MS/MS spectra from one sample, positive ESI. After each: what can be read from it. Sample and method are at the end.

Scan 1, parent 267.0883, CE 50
peak_mz: 50.2022, i: 61 / peak_mz: 53.7337, i: 54 / peak_mz: 90.9380, i: 63 / peak_mz: 180.0196, i: 97, annotation: C5H7N3NaOS+ (C4H9NO lost) / peak_mz: 192.0568, i: 100, annotation: C7H11N3NaS+ (C2H5NO2 lost)
Result: The ion is C9H16N4NaO2S+. Another ion of the same compound would help confirm this. (p = 0.93). It comes off at 8.9 min.

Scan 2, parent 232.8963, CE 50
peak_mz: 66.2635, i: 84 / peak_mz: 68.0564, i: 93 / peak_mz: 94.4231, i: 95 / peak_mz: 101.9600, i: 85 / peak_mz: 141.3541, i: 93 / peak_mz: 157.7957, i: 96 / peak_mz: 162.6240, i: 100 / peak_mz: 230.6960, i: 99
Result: Likely salt cluster ion: C2O2ClF3Na2K+. This scan alone may not settle the call. (p = 0.94) The spectrum may be mixed. It comes off at 8.9 min.

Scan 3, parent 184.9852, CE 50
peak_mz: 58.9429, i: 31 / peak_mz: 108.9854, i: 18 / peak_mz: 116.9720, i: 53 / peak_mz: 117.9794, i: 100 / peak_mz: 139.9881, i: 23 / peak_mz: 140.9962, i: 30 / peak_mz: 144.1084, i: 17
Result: Reads as inorganic or metal-containing ion. (p = 0.80). It comes off at 8.9 min.

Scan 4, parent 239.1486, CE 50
peak_mz: 66.0043, i: 31 / peak_mz: 68.3848, i: 32 / peak_mz: 76.7870, i: 28 / peak_mz: 89.0599, i: 100, annotation: C4H9O2+ / peak_mz: 122.7252, i: 32 / peak_mz: 133.0853, i: 33, annotation: C6H13O3+
Result: Likely formula C10H22O6 ([M+H]+, ion C10H23O6+). (p = 0.74). It comes off at 8.9 min.
Chance of each structure for C10H22O6 [M+H]+: pentaethylene glycol, OCCOCCOCCOCCOCCO: 0.48; none of these: 0.52

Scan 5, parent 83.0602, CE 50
peak_mz: 42.0338, i: 100, annotation: C2H4N+ (C2H3N lost) / peak_mz: 57.6441, i: 3 / peak_mz: 59.2310, i: 3 / peak_mz: 83.0605, i: 33, annotation: precursor
Result: The ion is C4H7N2+. This scan alone may not settle the call. (p = 0.98). It comes off at 8.9 min.

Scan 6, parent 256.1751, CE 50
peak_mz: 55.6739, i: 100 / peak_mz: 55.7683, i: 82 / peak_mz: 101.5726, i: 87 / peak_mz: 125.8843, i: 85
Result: The ion is C10H26NO6+. Another ion of the same compound would help confirm this. Much of the strong signal is not assigned to this ion. It comes off at 8.9 min.

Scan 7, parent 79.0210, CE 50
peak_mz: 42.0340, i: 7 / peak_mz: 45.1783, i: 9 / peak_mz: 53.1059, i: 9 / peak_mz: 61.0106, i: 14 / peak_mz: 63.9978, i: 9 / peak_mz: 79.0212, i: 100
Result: Likely formula C2H6OS ([M+H]+, ion C2H7OS+). It comes off at 8.9 min.

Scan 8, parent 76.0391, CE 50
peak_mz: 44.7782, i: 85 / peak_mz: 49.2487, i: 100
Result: Ion formula probably C2H6NO2+. This scan alone may not settle the call. Much of the strong signal is not assigned to this ion. It comes off at 8.9 min.

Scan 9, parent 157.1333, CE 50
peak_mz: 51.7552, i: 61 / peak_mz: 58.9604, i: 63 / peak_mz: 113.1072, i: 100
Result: The ion is C8H17N2O+. This scan alone may not settle the call. Much of the strong signal is not assigned to this ion. It comes off at 8.9 min.

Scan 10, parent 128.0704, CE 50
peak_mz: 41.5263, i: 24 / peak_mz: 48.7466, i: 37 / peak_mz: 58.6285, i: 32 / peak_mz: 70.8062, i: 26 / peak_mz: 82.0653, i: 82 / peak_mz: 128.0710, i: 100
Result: The ion is C6H10NO2+. This scan alone may not settle the call. It comes off at 8.9 min.

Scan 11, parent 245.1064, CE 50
peak_mz: 105.5074, i: 16 / peak_mz: 113.1075, i: 48, annotation: C6H13N2+ / peak_mz: 125.0164, i: 28, annotation: C5H5N2S+ / peak_mz: 128.4976, i: 18 / peak_mz: 184.0906, i: 100, annotation: C8H14N3S+ (CH3NO2 lost)
Result: The ion is C9H17N4O2S+. This scan alone may not settle the call. (p = 0.93). It comes off at 8.9 min.

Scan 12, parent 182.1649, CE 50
peak_mz: 50.4128, i: 24 / peak_mz: 59.0679, i: 25 / peak_mz: 139.1233, i: 100, annotation: C8H15N2+ (C2H5N lost) / peak_mz: 175.7341, i: 26
Result: Likely formula C10H19N3 ([M+H]+, ion C10H20N3+). This scan alone may not settle the call. (p = 0.74). It comes off at 8.9 min.

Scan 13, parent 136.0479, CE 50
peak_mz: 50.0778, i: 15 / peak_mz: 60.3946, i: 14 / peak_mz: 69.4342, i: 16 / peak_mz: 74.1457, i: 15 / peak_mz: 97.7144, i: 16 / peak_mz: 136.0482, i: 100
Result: The ion is C4H7N3NaO+. Another ion of the same compound would help confirm this. It comes off at 8.9 min.

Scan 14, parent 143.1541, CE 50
peak_mz: 42.1880, i: 12 / peak_mz: 55.0541, i: 16, annotation: C4H7+ (C4H12N2 lost) / peak_mz: 72.0809, i: 49, annotation: C4H10N+ (C4H9N lost) / peak_mz: 91.8273, i: 11 / peak_mz: 91.8349, i: 13 / peak_mz: 100.1121, i: 100, annotation: C6H14N+ (C2H5N lost)
Result: The ion is C8H19N2+. (p = 1.00). It comes off at 8.9 min.

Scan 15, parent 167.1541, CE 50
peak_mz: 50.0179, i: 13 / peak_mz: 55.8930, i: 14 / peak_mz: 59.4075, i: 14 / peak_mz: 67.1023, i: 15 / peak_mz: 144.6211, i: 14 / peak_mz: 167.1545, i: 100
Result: The ion is C10H19N2+. This scan alone may not settle the call. It comes off at 8.9 min.

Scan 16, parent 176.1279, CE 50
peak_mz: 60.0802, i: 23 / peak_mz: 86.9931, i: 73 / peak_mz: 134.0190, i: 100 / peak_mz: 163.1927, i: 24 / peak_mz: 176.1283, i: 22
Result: The ion is C8H18NO3+. This scan alone may not settle the call. Much of the strong signal is not assigned to this ion. The spectrum may be mixed. It comes off at 8.9 min.

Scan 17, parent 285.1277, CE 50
peak_mz: 136.0480, i: 100, annotation: C4H7N3NaO+ / peak_mz: 152.1759, i: 10 / peak_mz: 154.0589, i: 50, annotation: C4H9N3NaO2+ / peak_mz: 220.9428, i: 10 / peak_mz: 261.1141, i: 10
Result: [2M+Na]+ of C4H9N3O2; best candidate, uncertain: Creatine, CN(CC(=O)O)C(=N)N. Another ion of the same compound would help confirm this. (p = 0.68). It comes off at 8.9 min.

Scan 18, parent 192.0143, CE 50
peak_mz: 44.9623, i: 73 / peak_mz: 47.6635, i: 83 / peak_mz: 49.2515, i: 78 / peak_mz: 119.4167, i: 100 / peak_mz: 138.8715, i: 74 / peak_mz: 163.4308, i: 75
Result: The ion is C4H8KN3NaO2+. Another ion of the same compound would help confirm this. Much of the strong signal is not assigned to this ion. It comes off at 8.9 min.

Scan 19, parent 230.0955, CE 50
peak_mz: 58.8298, i: 22 / peak_mz: 60.0808, i: 56, annotation: C3H10N+ / peak_mz: 127.0325, i: 100, annotation: C5H7N2S+ / peak_mz: 159.6983, i: 27
Result: The ion is C9H16N3O2S+. (p = 1.00). It comes off at 8.9 min.

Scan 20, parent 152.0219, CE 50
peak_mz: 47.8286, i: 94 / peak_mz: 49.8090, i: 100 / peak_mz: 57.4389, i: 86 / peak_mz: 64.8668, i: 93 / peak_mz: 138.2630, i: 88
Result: The ion is C4H7KN3O+. Another ion of the same compound would help confirm this. Much of the strong signal is not assigned to this ion. It comes off at 8.9 min.

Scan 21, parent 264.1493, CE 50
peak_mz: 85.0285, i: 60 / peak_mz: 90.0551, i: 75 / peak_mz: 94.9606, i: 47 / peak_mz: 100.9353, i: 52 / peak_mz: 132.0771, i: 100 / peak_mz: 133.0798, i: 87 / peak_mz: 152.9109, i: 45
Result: The ion is C8H19N6O4+. The selected precursor is its M+1 isotope peak. (p = 0.98). It comes off at 8.9 min.

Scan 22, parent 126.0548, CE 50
peak_mz: 43.6956, i: 19 / peak_mz: 67.3331, i: 15 / peak_mz: 108.0445, i: 100, annotation: C6H6NO+ (H2O lost) / peak_mz: 126.0549, i: 31, annotation: precursor
Result: The ion is C6H8NO2+. This scan alone may not settle the call. (p = 0.97). It comes off at 8.9 min.

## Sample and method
Instrument: Thermo Orbitrap Exploris 240
Sample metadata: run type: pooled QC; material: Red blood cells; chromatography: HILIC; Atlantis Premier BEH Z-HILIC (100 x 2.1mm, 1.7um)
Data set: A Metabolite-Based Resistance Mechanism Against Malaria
